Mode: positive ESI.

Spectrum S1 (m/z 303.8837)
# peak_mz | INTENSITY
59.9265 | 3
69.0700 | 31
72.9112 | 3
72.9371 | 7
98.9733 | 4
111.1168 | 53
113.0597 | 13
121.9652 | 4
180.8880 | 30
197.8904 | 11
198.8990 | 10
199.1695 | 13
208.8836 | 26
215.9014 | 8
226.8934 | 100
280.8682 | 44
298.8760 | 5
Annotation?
Likely inorganic or metal-containing ion. Confidence 0.80. Retention 1.1 min.

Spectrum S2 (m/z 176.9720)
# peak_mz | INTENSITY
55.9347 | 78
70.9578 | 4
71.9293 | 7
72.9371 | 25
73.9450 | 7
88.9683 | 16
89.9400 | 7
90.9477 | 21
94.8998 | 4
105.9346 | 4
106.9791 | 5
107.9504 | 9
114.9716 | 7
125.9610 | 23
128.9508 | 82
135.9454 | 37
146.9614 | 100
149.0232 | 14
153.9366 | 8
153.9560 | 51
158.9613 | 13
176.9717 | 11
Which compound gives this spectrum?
Likely inorganic or metal-containing ion. Confidence 0.80. Retention 1.2 min.

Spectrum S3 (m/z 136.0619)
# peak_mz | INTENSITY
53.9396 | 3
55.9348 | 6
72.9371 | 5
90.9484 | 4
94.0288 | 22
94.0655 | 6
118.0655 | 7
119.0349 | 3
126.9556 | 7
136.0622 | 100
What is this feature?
Best ion formula, uncertain: C5H6N5+. Retention 1.2 min.

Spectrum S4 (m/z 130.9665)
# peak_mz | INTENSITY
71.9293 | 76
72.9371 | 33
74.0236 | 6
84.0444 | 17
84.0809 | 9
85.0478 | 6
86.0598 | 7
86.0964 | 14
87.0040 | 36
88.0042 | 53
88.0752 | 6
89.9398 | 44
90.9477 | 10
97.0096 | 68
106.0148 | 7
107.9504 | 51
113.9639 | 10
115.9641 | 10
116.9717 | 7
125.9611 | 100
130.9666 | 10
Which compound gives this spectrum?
Probably not a sample metabolite as such: iron adduct ion, FeC2H5NO2+. Confidence 0.97. Retention 1.2 min.

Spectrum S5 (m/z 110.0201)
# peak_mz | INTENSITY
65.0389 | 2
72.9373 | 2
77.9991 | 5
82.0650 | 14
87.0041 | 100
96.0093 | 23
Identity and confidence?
Probably not a sample metabolite as such: magnesium adduct ion, MgC2H4N3O+. This scan alone may not settle the call. Confidence 0.90. Retention 1.2 min.

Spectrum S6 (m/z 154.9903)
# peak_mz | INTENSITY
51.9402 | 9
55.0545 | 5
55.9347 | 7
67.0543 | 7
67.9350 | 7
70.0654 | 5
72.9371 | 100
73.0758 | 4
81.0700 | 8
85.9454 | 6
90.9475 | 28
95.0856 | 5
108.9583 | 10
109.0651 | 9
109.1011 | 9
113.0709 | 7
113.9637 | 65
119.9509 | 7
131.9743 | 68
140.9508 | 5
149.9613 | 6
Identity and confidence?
Likely inorganic or metal-containing ion. Confidence 0.80. Retention 1.2 min.

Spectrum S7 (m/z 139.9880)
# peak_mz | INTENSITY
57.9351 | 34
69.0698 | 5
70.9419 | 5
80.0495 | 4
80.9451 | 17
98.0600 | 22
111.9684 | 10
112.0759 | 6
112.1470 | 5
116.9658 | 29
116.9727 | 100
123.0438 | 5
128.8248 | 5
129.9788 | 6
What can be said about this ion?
Likely inorganic or metal-containing ion. This scan alone may not settle the call. Confidence 0.78. Retention 1.2 min.

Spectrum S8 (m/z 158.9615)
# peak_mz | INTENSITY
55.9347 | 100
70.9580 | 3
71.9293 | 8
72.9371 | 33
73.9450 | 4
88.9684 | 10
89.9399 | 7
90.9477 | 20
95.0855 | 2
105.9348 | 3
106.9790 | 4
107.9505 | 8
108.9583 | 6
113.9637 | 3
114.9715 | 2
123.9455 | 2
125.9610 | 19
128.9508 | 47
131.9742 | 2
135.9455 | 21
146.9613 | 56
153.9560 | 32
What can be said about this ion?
Likely inorganic or metal-containing ion. Confidence 0.80. Retention 1.2 min.

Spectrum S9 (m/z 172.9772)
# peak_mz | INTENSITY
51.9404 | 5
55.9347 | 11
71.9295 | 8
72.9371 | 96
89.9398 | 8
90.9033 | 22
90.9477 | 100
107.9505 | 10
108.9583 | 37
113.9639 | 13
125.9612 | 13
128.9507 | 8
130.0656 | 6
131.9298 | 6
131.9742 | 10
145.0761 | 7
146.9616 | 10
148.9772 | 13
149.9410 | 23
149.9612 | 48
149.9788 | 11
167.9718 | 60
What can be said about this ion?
Likely inorganic or metal-containing ion. Confidence 0.80. Retention 1.2 min.

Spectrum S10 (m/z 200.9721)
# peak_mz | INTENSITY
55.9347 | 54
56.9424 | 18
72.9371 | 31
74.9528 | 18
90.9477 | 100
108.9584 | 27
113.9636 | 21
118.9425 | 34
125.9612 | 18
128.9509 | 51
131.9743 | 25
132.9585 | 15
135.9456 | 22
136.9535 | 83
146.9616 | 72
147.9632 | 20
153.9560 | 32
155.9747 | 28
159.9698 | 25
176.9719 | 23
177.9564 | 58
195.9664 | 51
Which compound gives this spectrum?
Likely inorganic or metal-containing ion. Confidence 0.80. Retention 1.2 min.

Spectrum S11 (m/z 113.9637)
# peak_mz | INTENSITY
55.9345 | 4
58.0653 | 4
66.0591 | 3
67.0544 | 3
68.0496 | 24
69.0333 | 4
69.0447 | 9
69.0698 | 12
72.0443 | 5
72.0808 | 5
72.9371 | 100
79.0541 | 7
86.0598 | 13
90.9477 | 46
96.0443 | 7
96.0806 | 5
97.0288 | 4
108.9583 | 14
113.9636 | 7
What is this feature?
Probably not a sample metabolite as such: iron adduct ion, FeC2H4NO+. Confidence 0.97. Retention 1.2 min.

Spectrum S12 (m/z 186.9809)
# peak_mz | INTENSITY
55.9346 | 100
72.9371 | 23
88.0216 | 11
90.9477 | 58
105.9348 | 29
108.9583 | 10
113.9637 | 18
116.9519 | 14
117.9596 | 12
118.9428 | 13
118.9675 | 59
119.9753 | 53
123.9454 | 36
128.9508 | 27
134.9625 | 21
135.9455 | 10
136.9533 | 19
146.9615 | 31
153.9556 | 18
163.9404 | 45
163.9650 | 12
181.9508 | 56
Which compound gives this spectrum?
Likely inorganic or metal-containing ion. Confidence 0.80. Retention 1.2 min.

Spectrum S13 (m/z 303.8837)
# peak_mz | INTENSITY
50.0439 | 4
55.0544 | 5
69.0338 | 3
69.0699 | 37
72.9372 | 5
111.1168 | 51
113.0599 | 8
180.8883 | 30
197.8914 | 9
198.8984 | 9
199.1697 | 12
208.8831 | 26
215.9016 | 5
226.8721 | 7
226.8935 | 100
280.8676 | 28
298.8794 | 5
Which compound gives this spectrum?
Likely inorganic or metal-containing ion. Confidence 0.80. Retention 1.2 min.

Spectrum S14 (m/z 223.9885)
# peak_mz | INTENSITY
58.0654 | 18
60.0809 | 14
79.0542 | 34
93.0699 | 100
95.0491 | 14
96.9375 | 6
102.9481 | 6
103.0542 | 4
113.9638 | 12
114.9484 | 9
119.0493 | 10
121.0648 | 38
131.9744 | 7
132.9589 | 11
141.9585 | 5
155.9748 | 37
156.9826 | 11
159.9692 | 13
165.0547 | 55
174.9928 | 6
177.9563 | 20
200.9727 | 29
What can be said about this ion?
Likely inorganic or metal-containing ion. This scan alone may not settle the call. Confidence 0.78. Retention 1.2 min.

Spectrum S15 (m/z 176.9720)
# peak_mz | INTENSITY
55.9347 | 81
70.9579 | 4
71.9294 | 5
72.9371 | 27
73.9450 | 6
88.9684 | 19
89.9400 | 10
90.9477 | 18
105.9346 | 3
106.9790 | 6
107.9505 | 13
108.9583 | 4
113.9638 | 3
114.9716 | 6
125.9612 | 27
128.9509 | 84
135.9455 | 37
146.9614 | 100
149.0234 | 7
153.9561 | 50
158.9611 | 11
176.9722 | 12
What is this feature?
Likely inorganic or metal-containing ion. Confidence 0.80. Retention 1.2 min.

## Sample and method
Instrument: Q Exactive
Sample: run type: blank
Data set: BAAT knockout mouse metabolome
Repository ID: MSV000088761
